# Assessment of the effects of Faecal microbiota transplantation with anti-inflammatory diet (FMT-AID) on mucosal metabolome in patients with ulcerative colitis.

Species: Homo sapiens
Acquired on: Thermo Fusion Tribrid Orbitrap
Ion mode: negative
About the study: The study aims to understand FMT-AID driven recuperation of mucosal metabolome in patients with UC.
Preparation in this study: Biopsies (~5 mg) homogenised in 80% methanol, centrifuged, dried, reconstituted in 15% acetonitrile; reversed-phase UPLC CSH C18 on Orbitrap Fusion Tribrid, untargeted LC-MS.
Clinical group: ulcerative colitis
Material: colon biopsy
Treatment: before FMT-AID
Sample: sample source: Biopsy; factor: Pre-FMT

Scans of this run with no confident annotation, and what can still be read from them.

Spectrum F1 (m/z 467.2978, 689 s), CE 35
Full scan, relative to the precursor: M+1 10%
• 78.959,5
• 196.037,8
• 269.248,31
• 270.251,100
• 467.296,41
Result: Composition C22H45NO7P-; not identified further. The selected precursor is its M+1 isotope peak.

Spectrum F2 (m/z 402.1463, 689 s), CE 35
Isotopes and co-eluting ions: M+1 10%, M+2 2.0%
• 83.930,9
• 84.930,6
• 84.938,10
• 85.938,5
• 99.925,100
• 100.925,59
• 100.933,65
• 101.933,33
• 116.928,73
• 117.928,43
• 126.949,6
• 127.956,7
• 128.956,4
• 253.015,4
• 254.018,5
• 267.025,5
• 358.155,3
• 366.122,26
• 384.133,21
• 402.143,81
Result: Losses from the precursor: H2O to 384.133, 2 H2O to 366.122.

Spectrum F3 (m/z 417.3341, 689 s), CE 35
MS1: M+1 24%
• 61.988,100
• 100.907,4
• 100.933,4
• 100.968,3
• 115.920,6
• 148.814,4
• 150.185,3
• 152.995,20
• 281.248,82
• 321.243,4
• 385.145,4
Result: Formula candidates: C22H45N2O5- (53% of fragment height).

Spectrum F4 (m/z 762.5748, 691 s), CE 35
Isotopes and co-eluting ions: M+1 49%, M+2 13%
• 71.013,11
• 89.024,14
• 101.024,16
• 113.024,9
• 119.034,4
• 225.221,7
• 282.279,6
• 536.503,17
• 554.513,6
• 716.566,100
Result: Tentatively the lipid HexCer 34:0;O3 (C40H79NO9, [M+HCOO]-). (p = 0.53).
Annotated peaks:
71.013 C3H3O2-
89.024 C3H5O3-
101.024 C4H5O3-
113.024 C5H5O3-
119.034 C4H7O4-
225.221 C15H29O-
282.279 C18H36NO-
536.503 C34H66NO3-
554.513 C34H68NO4-
716.566 C40H78NO9- (CH2O2 lost)

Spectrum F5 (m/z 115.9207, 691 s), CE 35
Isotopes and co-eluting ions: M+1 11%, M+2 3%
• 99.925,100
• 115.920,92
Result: Reads as inorganic or metal-containing ion. This scan alone may not settle the call. (p = 0.78)

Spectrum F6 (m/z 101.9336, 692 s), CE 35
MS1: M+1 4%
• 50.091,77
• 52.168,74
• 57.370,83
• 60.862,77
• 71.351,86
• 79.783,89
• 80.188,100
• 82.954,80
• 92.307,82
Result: Reads as inorganic or metal-containing ion. This scan alone may not settle the call. (p = 0.78)

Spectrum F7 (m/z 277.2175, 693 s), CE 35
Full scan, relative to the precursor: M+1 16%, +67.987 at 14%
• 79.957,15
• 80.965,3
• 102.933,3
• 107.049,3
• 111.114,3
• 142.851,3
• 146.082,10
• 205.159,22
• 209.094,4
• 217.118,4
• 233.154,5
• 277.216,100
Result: Ion C18H29O2-, likely [M-H]- of C18H30O2; structure open.

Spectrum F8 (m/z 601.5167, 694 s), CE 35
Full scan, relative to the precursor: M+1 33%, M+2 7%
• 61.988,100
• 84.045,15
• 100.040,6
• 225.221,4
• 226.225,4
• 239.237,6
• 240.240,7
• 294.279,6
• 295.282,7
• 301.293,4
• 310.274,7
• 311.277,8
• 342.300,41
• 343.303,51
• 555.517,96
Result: No confident match or formula.

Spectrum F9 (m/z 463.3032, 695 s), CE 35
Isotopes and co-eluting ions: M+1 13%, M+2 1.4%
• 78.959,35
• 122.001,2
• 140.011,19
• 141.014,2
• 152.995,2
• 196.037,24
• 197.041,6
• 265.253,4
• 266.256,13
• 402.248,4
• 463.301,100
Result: Composition C23H45NO6P-; not identified further. The selected precursor is its M+1 isotope peak. (p = 0.98)

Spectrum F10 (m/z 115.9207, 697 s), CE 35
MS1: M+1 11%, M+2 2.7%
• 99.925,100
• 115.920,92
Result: Reads as inorganic or metal-containing ion. This scan alone may not settle the call. (p = 0.78)

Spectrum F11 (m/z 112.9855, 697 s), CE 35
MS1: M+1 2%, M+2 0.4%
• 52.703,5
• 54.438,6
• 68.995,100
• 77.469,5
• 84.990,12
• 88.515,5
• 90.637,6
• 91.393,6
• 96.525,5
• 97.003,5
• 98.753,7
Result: Tentatively Trifluoroacetic acid, O=C(O)C(F)(F)F (C2HF3O2, [M-H]-). (p = 0.60).
Candidates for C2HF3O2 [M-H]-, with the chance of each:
Trifluoroacetic acid, O=C(O)C(F)(F)F (0.60)
2,2-difluoro-2-hydroxyacetyl fluoride, O=C(F)C(O)(F)F (0.12)
none of these (0.28)
Annotated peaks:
68.995 CF3- (CO2 lost)
84.990 CF3O- (CO lost)

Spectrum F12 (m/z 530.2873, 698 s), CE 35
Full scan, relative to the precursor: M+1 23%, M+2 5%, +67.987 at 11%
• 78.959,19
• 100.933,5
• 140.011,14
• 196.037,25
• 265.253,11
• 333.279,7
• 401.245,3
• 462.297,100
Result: Likely the lipid LPE O-18:2 (C23H46NO6P, [M-H+HCOONa]-). This ion alone may not settle the call. (p = 0.88).
Annotated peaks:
78.959 O3P-
265.253 C18H33O-
333.279 C22H37O2-
462.297 C23H45NO6P- (CHNaO2 lost)

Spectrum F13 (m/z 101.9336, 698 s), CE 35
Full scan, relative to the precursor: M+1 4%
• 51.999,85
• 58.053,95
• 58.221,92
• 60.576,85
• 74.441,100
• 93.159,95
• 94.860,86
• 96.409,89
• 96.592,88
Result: Reads as inorganic or metal-containing ion. This scan alone may not settle the call. (p = 0.78)

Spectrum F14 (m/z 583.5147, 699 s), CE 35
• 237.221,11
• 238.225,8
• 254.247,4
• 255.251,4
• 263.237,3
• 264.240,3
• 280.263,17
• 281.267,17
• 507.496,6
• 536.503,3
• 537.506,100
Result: Composition C35H68NO5-; not identified further. The selected precursor is its M+1 isotope peak.

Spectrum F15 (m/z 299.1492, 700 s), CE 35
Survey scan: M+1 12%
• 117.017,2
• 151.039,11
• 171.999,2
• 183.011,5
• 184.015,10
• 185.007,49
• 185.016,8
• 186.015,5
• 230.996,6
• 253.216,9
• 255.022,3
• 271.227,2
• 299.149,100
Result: Tentative composition C16H25O3S-. The selected precursor is its M+2 isotope peak.
